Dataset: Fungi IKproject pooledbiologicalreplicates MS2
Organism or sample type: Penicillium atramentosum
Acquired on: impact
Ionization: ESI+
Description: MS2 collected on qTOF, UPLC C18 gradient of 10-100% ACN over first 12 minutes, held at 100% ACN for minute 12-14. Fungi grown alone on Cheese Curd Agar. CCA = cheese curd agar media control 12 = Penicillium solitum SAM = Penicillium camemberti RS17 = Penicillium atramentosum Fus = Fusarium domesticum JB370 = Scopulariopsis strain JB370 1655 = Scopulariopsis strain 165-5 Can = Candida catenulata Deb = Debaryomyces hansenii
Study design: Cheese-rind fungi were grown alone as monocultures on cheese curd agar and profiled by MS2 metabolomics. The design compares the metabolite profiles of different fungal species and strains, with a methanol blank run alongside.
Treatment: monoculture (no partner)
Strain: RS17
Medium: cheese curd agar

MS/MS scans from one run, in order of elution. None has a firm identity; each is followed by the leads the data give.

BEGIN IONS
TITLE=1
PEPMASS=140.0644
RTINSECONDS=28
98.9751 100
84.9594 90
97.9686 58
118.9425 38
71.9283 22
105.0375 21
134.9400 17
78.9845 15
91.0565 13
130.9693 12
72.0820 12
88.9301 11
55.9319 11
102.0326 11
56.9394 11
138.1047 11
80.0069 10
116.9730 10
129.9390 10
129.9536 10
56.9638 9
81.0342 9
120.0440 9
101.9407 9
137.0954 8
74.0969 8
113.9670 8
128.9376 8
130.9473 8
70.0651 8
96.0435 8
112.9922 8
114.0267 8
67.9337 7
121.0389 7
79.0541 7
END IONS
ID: Fragments with one fitting formula: 79.0541 C6H7+. No formula scored well. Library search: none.

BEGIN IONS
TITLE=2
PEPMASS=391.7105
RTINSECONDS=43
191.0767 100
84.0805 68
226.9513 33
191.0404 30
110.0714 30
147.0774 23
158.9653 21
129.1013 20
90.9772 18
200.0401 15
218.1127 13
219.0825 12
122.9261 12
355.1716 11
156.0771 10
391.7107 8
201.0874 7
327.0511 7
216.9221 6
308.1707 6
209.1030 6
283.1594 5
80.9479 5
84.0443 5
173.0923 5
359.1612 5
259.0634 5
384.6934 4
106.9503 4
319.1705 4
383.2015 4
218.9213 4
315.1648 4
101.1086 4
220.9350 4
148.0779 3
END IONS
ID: Fragments with one fitting formula: 84.0805 C5H10N+, 84.0443 C4H6NO+. Possible markers: 84.0805 (lysine or pipecolate immonium). No formula scored well. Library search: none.

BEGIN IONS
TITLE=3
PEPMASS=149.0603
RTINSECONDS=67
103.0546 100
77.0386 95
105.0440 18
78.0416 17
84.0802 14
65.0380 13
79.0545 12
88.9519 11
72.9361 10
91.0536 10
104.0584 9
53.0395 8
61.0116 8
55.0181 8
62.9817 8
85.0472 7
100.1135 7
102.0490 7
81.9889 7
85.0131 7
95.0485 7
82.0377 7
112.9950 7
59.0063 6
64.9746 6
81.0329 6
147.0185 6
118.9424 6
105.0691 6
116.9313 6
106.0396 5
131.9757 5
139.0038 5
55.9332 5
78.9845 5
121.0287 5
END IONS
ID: Mass differences fit CH2O2 to 103.0546. Fragments with one fitting formula: 103.0546 C8H7+, 84.0802 C5H10N+, 79.0545 C6H7+, 77.0386 C6H5+, 55.0181 C3H3O+, 53.0395 C4H5+. No formula scored well. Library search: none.

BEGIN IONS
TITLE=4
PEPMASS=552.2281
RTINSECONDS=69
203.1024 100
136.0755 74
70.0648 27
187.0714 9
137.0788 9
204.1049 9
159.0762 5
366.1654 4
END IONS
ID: [M+H]+ of C24H33N5O10; a weak lead is CC(NC(=O)C(N)CC(=O)O)C(=O)NC(Cc1ccc(O)cc1)C(=O)N1CCCC1C(=O)NC(CO)C(=O)O or something close to it. Class: Polypeptides. Confidence 0.52.
Ranked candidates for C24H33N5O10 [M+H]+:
- CC(NC(=O)C(N)CC(=O)O)C(=O)NC(Cc1ccc(O)cc1)C(=O)N1CCCC1C(=O)NC(CO)C(=O)O 0.24
- NCC(=O)NC(CCC(=O)O)C(=O)NC(Cc1ccc(O)cc1)C(=O)N1CCCC1C(=O)NC(CO)C(=O)O (in silico) 0.03
- other 0.73
Peaks:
- 203.1024 C8H15N2O4+
- 187.0714 C7H11N2O4+
- 159.0762 C6H11N2O3+
- 136.0755 C8H10NO+
- 70.0648 C4H8N+

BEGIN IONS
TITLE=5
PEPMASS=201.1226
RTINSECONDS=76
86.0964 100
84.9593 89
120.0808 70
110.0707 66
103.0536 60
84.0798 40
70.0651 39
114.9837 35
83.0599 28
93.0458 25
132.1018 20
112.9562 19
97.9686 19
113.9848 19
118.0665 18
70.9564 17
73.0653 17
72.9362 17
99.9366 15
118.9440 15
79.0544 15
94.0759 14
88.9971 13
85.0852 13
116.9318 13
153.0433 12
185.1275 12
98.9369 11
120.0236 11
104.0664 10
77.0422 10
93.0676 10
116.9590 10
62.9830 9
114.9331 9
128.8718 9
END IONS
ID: Fragments with one fitting formula: 86.0964 C5H12N+, 79.0544 C6H7+, 70.0651 C4H8N+. Possible markers: 86.0964 (leucine or isoleucine immonium), 70.0651 (proline immonium). No formula scored well. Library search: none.

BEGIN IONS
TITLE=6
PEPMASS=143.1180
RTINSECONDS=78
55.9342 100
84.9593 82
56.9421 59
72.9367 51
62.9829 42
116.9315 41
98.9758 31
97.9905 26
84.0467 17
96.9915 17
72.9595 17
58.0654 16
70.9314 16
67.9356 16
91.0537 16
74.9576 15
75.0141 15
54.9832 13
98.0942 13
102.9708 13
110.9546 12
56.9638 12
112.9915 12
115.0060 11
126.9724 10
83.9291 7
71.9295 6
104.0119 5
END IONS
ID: Ion formula probably C7H15N2O+. Some main peaks are unassigned, so the spectrum may be mixed.

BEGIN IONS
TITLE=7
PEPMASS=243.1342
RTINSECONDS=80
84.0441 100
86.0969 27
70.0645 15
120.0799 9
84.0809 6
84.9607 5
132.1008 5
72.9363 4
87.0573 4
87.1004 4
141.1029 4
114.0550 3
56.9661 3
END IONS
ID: Likely formula C11H18N2O4 ([M+H]+, ion C11H19N2O4+). Class: Carboxylic acids and derivatives. Confidence 0.90.
Ranked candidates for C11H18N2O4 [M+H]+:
- Pyroglutamylleucine, CC(C)CC(NC(=O)C1CCC(=O)N1)C(=O)O 0.22
- CC=C(NC=O)C(=O)NC(CC(C)C)C(=O)O (in silico) 0.05
- other 0.73
Peaks:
- 86.0969 C5H12N+ loss of C6H7NO4
- 84.0809 C5H10N+ loss of C6H9NO4
- 84.0441 C4H6NO+ loss of C7H13NO3
- 70.0645 C4H8N+ loss of C7H11NO4

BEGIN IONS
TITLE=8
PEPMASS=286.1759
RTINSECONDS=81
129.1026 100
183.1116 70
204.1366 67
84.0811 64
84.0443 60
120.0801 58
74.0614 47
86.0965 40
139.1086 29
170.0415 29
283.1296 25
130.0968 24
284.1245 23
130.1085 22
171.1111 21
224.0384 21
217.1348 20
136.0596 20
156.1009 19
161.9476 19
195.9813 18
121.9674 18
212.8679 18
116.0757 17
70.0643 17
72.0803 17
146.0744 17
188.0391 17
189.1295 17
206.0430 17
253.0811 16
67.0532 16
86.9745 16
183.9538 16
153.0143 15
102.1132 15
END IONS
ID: Fragments with one fitting formula: 130.0968 C5H12N3O+, 86.0965 C5H12N+, 84.0811 C5H10N+, 84.0443 C4H6NO+, 74.0614 C3H8NO+, 72.0803 C4H10N+, 70.0643 C4H8N+. Possible markers: 86.0965 (leucine or isoleucine immonium), 84.0811 (lysine or pipecolate immonium), 84.0443 (glutamate or glutamine fragment). No formula scored well. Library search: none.

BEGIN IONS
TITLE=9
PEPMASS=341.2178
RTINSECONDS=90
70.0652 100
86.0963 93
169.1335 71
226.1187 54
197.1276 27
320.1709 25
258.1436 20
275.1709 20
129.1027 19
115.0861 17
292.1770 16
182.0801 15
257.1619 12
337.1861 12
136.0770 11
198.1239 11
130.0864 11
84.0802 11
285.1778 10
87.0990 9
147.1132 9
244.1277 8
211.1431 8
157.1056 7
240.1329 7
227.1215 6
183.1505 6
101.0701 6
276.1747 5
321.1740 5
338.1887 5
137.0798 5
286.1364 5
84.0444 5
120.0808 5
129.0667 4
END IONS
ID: Fragments with one fitting formula: 136.0770 C8H10NO+, 115.0861 C5H11N2O+, 101.0701 C4H9N2O+, 86.0963 C5H12N+, 84.0802 C5H10N+, 70.0652 C4H8N+. Possible markers: 86.0963 (leucine or isoleucine immonium), 70.0652 (proline immonium). Formula candidates: C16H29N4O4+ (score 0.09, explains 75%). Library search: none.

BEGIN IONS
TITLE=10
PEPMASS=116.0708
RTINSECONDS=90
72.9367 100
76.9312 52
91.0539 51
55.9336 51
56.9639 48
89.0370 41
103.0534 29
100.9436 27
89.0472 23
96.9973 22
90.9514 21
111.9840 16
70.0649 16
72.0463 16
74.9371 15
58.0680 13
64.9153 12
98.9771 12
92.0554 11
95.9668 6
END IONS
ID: Likely formula C5H9NO2 ([M+H]+, ion C5H10NO2+). Some main peaks are unassigned, so the spectrum may be mixed.

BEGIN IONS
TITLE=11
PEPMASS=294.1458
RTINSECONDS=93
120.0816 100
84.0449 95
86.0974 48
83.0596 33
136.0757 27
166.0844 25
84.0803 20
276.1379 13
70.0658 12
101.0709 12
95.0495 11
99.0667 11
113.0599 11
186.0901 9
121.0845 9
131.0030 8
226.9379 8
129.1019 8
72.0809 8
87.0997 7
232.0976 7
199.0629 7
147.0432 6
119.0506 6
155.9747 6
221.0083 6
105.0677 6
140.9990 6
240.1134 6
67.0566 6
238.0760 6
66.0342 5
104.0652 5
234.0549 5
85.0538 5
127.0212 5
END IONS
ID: Ion formula probably C14H20N3O4+. Class: Carboxylic acids and derivatives. Confidence 0.59.
Peaks:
- 240.1134 C14H14N3O+ loss of 3 H2O
- 232.0976 C13H14NO3+ loss of CH6N2O
- 136.0757 C8H10NO+ loss of C6H10N2O3
- 129.1019 C6H13N2O+ loss of C8H7NO3
- 120.0816 C8H10N+ loss of C6H10N2O4
- 119.0506 C8H7O+ loss of C6H13N3O3
- 113.0599 C6H9O2+ loss of C8H11N3O2
- 101.0709 C4H9N2O+ loss of C10H11NO3
- 95.0495 C6H7O+ loss of C8H13N3O3
- 86.0974 C5H12N+
- 84.0803 C5H10N+
- 84.0449 C4H6NO+
- 83.0596 C4H7N2+
- 72.0809 C4H10N+
- 70.0658 C4H8N+
- 66.0342 C4H4N+

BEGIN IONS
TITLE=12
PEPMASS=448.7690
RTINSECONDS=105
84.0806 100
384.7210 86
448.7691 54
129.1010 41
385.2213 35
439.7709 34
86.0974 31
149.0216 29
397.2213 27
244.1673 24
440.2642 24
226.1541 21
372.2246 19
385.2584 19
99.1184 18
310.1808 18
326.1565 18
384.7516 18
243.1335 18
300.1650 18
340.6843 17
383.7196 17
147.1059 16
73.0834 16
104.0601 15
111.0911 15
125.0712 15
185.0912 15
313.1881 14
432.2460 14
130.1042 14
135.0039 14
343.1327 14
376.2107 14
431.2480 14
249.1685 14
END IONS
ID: Fragments with one fitting formula: 99.1184 C7H15+, 86.0974 C5H12N+, 84.0806 C5H10N+. Possible markers: 86.0974 (leucine or isoleucine immonium), 84.0806 (lysine or pipecolate immonium). No formula scored well. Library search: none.

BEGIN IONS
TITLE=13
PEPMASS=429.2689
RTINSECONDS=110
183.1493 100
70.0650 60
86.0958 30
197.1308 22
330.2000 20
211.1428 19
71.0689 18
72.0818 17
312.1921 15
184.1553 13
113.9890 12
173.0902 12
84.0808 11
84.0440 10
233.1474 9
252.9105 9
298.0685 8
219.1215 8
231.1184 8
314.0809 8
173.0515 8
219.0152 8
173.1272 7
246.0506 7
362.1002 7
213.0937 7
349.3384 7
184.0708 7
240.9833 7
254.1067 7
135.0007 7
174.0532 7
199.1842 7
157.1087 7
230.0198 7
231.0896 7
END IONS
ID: Fragments with one fitting formula: 86.0958 C5H12N+, 84.0808 C5H10N+, 72.0818 C4H10N+, 70.0650 C4H8N+. Possible markers: 70.0650 (proline immonium). No formula scored well. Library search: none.

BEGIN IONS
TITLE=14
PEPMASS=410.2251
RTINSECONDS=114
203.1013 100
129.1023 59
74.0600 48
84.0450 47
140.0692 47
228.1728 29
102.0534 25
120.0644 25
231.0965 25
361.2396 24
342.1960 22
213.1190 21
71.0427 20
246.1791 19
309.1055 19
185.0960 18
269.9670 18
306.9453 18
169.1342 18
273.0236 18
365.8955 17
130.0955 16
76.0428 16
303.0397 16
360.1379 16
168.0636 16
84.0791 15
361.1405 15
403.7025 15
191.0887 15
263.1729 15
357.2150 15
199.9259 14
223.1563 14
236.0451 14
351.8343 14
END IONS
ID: Fragments with one fitting formula: 84.0450 C4H6NO+, 74.0600 C3H8NO+. Possible markers: 84.0450 (glutamate or glutamine fragment). No formula scored well. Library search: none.

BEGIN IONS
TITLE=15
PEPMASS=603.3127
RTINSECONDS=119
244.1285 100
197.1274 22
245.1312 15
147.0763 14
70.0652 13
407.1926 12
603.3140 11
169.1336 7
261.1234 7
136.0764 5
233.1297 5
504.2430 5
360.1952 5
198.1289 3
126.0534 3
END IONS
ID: [M+H]+ of C29H42N6O8; probably CC(C)C(N)C(=O)N1CCCC1C(=O)NC(Cc1ccc(O)cc1)C(=O)N1CCCC1C(=O)NC(CCC(N)=O)C(=O)O or a near isomer. Class: Polypeptides. Confidence 0.78.
Ranked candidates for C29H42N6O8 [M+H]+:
- CC(C)C(N)C(=O)N1CCCC1C(=O)NC(Cc1ccc(O)cc1)C(=O)N1CCCC1C(=O)NC(CCC(N)=O)C(=O)O 0.78
- other 0.22
Peaks:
- 603.3140 precursor
- 261.1234 C14H17N2O3+
- 233.1297 C13H17N2O2+
- 197.1274 C8H15N5O+•
- 169.1336 C9H17N2O+
- 147.0763 C5H11N2O3+
- 136.0764 C8H10NO+
- 70.0652 C4H8N+

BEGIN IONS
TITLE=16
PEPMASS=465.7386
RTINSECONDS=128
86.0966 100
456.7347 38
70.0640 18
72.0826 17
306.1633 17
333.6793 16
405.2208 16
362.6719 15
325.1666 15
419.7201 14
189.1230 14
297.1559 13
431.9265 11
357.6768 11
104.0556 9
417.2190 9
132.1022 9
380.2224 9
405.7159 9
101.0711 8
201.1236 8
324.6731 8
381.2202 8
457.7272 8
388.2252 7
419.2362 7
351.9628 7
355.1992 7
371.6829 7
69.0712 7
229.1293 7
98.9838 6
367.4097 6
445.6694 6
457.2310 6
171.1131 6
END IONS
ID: Fragments with one fitting formula: 101.0711 C4H9N2O+, 86.0966 C5H12N+, 69.0712 C5H9+. Possible markers: 86.0966 (leucine or isoleucine immonium). No formula scored well. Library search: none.
